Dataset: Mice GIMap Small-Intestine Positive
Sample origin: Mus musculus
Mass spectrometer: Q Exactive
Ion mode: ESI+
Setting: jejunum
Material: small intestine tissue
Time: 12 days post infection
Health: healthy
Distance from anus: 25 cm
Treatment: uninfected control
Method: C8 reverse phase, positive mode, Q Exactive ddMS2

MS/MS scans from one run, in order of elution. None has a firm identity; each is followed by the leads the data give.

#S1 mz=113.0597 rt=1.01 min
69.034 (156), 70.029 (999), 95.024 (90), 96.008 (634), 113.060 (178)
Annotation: C6H9O2+; most likely C6H8O2 as [M+H]+. No structure assigned.

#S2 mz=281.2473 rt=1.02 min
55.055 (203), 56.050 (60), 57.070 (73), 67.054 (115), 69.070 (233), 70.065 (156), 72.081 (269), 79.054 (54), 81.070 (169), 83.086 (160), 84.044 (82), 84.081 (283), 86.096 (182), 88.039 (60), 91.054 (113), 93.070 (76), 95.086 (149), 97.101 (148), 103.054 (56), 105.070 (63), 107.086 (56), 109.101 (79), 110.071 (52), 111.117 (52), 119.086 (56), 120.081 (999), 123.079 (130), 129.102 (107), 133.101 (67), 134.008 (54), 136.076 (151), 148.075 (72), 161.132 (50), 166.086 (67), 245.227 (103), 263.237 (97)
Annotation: Losses from the precursor: 2 H2O to 245.227. Low-mass fragments fit 111.117 C8H15+, 109.101 C8H13+, 107.086 C8H11+, 97.101 C7H13+, 95.086 C7H11+, 93.070 C7H9+, 83.086 C6H11+, 81.070 C6H9+, 79.054 C6H7+, 72.081 C4H10N+, 70.065 C4H8N+, 69.070 C5H9+, 67.054 C5H7+, 57.070 C4H9+, 56.050 C3H6N+, 55.055 C4H7+. Often a marker: 70.065 (proline immonium); isomers are possible.

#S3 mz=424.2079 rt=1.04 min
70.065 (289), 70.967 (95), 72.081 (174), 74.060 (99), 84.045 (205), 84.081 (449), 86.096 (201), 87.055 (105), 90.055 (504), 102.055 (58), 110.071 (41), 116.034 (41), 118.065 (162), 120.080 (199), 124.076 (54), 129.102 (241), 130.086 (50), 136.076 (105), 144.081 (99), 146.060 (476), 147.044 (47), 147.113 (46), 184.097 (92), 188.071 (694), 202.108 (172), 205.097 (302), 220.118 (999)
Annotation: Low-mass fragments fit 144.081 C10H10N+, 136.076 C8H10NO+, 130.086 C6H12NO2+, 129.102 C6H13N2O+, 124.076 C7H10NO+, 120.080 C8H10N+, 118.065 C8H8N+, 102.055 C4H8NO2+, 90.055 C3H8NO2+, 87.055 C3H7N2O+, 86.096 C5H12N+, 84.081 C5H10N+, 84.045 C4H6NO+, 74.060 C3H8NO+, 72.081 C4H10N+, 70.065 C4H8N+. Often a marker: 120.080 (phenylalanine immonium), 86.096 (leucine or isoleucine immonium), 84.081 (lysine or pipecolate immonium); isomers are possible. Ranked ion formulas (unconfirmed): C20H30N3O7+ (score 0.27, explains 97%).

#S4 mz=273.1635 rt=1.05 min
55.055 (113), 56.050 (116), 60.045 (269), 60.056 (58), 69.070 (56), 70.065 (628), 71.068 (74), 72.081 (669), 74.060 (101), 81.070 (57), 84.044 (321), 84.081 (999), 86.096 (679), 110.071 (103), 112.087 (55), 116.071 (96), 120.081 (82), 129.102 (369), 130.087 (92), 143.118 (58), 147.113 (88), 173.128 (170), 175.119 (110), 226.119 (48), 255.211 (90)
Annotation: C12H22N3O4+; most likely C12H21N3O4 as [M+H]+. No structure assigned. The selected precursor is its M+1 isotope peak. (p = 0.74)

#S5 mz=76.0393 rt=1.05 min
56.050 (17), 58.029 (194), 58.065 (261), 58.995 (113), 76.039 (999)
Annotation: C2H6NO2+; most likely C2H5NO2 as [M+H]+. No structure assigned.

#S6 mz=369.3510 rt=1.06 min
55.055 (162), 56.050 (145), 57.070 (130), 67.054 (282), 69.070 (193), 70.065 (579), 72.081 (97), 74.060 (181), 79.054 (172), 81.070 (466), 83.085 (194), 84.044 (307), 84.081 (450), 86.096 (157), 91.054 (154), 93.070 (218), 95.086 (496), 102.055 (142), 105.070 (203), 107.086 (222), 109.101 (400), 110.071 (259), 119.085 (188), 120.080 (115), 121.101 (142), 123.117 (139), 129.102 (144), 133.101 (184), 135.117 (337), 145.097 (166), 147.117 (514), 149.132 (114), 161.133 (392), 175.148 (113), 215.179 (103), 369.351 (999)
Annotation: Low-mass fragments fit 161.133 C12H17+, 149.132 C11H17+, 147.117 C11H15+, 145.097 C6H13N2O2+, 135.117 C10H15+, 133.101 C10H13+, 129.102 C6H13N2O+, 123.117 C9H15+, 121.101 C9H13+, 120.080 C8H10N+, 119.085 C9H11+, 110.071 C5H8N3+, 109.101 C8H13+, 107.086 C8H11+, 105.070 C8H9+, 102.055 C4H8NO2+, 95.086 C7H11+, 93.070 C7H9+, 91.054 C7H7+, 86.096 C5H12N+, 84.081 C5H10N+, 84.044 C4H6NO+, 83.085 C6H11+, 81.070 C6H9+, 79.054 C6H7+, 74.060 C3H8NO+, 72.081 C4H10N+, 70.065 C4H8N+, 69.070 C5H9+, 67.054 C5H7+, 57.070 C4H9+, 56.050 C3H6N+, 55.055 C4H7+. Often a marker: 120.080 (phenylalanine immonium), 110.071 (histidine immonium), 91.054 (benzyl or tropylium); isomers are possible.

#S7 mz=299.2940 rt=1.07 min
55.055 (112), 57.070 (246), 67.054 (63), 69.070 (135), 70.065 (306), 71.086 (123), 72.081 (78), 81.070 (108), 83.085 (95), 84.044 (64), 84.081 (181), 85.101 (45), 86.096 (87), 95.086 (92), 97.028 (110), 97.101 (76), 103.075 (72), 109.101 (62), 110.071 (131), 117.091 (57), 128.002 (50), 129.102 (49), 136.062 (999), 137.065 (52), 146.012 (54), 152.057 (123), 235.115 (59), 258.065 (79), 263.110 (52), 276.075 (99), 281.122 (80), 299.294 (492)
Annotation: Low-mass fragments fit 117.091 C6H13O2+, 103.075 C5H11O2+, 97.101 C7H13+, 97.028 C5H5O2+, 95.086 C7H11+, 86.096 C5H12N+, 84.081 C5H10N+, 84.044 C4H6NO+, 83.085 C6H11+, 81.070 C6H9+, 72.081 C4H10N+, 71.086 C5H11+, 70.065 C4H8N+, 69.070 C5H9+, 67.054 C5H7+, 57.070 C4H9+, 55.055 C4H7+. Often a marker: 84.081 (lysine or pipecolate immonium), 70.065 (proline immonium); isomers are possible.

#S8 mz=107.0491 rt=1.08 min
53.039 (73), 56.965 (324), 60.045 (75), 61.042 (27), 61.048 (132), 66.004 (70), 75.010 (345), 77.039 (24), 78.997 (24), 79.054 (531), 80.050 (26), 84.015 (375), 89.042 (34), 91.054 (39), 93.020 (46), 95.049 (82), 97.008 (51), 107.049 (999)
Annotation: The ion is C7H7O+.
